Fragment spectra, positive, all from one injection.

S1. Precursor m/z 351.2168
- {79.056, 27} [C6H7+]
- {93.071, 63} [C7H9+]
- {95.087, 70} [C7H11+]
- {99.045, 35} [C5H7O2+]
- {105.069, 63} [C8H9+]
- {107.087, 28} [C8H11+]
- {119.087, 78} [C9H11+]
- {133.102, 28} [C10H13+]
- {137.097, 28} [C9H13O+]
- {139.111, 29} [C9H15O+]
- {145.103, 27} [C11H13+]
- {149.097, 34} [C10H13O+]
- {149.137, 31}
- {151.110, 40}
- {157.104, 42} [C12H13+]
- {161.097, 36} [C11H13O+]
- {161.136, 47}
- {163.112, 39} [C11H15O+]
- {165.129, 34} [C11H17O+]
- {349.201, 290}
- {349.234, 82}
- {351.216, 999} [precursor]
Annotation: Ion C20H31O5+, likely [M+H]+ of C20H30O5; structure open. Observed at 6.0 min.

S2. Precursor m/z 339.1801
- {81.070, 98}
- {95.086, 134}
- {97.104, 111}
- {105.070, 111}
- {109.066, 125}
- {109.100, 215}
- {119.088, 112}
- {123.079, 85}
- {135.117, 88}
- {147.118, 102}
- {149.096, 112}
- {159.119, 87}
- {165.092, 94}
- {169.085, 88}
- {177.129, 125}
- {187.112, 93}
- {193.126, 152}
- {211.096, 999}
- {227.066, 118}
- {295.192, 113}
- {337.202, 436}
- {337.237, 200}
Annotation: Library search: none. Formula: undetermined. Neutral losses: CO2 to 295.192, C6H10O5 to 177.129. By mass alone: 97.104 C7H13+. Observed at 6.1 min.

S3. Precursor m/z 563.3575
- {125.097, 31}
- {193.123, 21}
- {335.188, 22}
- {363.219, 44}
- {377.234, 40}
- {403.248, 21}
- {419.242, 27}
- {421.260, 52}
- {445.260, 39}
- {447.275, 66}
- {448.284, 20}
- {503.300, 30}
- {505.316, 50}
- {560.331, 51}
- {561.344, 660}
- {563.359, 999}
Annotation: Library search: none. Candidate ion formulas, none certain: C30H52NaO8+ (score 0.33, explains 100%); C27H51N2O10+ (score 0.17, explains 96%). Observed at 6.2 min.

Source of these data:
Organism or sample type: Homo sapiens
Mass spectrometer: maXis
Study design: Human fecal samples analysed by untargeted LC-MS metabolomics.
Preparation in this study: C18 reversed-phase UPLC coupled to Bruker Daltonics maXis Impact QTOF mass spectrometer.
Material: feces
Method: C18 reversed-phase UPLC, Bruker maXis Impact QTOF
Data set: ONR - Human- QTOF
Tags: human, fecal
Accession: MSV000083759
